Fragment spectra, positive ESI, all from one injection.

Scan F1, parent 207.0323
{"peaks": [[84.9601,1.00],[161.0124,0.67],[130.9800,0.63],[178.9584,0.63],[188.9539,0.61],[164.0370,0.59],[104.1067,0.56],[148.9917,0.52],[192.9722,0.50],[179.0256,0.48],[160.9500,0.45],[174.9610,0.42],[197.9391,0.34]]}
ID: Likely inorganic or metal-containing ion. Confidence 0.80. Eluted at 0.0 min. CE 32.

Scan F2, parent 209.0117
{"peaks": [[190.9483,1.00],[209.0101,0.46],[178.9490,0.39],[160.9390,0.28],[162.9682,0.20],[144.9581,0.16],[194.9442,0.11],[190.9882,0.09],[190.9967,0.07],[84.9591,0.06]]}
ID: Likely inorganic or metal-containing ion. Confidence 0.80. Eluted at 0.0 min. CE 32.

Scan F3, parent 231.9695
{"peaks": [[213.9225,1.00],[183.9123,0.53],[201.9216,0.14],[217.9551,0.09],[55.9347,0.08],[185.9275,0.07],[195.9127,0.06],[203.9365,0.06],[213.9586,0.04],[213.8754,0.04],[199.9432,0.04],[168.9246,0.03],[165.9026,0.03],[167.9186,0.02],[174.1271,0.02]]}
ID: Likely inorganic or metal-containing ion. Confidence 0.80. The spectrum may be mixed. Eluted at 0.0 min. CE 32.

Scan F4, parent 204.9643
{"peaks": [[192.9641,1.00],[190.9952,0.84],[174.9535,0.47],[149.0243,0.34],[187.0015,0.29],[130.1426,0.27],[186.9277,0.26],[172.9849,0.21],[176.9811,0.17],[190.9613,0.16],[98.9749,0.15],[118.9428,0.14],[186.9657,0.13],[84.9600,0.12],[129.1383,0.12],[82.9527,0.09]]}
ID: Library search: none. Formula: undetermined. Neutral losses: CH2O to 174.9535. Eluted at 0.0 min. CE 32.

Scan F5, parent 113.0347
{"peaks": [[113.0346,1.00,"C4H5N2O2+ precursor"],[70.0289,0.20,"C3H4NO+ loss of HNCO"],[96.0081,0.16,"C4H2NO2+ loss of NH3"],[99.0035,0.05],[95.0131,0.03],[67.0546,0.03],[95.0242,0.02,"C4H3N2O+ loss of H2O"],[95.0855,0.02],[57.0337,0.01,"C3H5O+ loss of CN2O"],[67.0294,0.01,"C3H3N2+ loss of CH2O2"],[111.0231,0.01],[97.0079,0.01],[85.0283,0.01],[95.0489,0.01],[80.9935,0.01],[86.0599,0.01],[67.0177,0.01],[69.0451,0.01,"C3H5N2+ loss of CO2"],[85.0755,0.01],[68.0492,0.01],[96.0443,0.01],[85.0390,0.01,"C3H5N2O+ loss of CO"]]}
ID: Tentatively Uracil, O=c1cc[nH]c(=O)[nH]1 (C4H4N2O2, [M+H]+). Confidence 0.67. Eluted at 0.0 min. CE 32.
Chance of each structure for C4H4N2O2 [M+H]+: Uracil, O=c1cc[nH]c(=O)[nH]1, p=67%; none of these, p=33%

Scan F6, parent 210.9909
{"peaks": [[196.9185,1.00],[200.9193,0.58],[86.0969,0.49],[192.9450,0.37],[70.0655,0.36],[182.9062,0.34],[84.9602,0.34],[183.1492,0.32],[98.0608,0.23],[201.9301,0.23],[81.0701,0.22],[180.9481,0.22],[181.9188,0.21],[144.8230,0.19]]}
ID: Likely inorganic or metal-containing ion. Confidence 0.80. The spectrum may be mixed. Eluted at 0.0 min. CE 32.

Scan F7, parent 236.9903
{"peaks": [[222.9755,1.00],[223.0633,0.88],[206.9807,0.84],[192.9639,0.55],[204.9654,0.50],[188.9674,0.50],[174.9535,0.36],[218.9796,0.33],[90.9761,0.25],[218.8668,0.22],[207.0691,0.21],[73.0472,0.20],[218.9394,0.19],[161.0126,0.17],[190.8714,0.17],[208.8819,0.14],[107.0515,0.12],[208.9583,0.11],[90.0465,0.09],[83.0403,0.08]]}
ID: Likely inorganic or metal-containing ion. Confidence 0.80. The spectrum may be mixed. Eluted at 0.0 min. CE 32.

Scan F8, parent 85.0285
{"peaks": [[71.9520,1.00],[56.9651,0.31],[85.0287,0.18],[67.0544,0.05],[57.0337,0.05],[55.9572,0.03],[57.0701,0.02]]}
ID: The ion is C4H5O2+. This ion alone may not settle the call. The spectrum may be mixed. Eluted at 0.1 min. CE 32.

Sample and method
Organism or sample type: Homo sapiens
Mass spectrometer: Thermo Q Exactive HF-X Orbitrap
Preparation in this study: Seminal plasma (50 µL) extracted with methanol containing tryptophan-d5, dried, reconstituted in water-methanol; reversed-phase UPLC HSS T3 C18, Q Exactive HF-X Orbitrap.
Sample: clinical group: normal semen quality; material: seminal plasma; birth outcome: Not-live birth; seminal quality: NSQ
Study: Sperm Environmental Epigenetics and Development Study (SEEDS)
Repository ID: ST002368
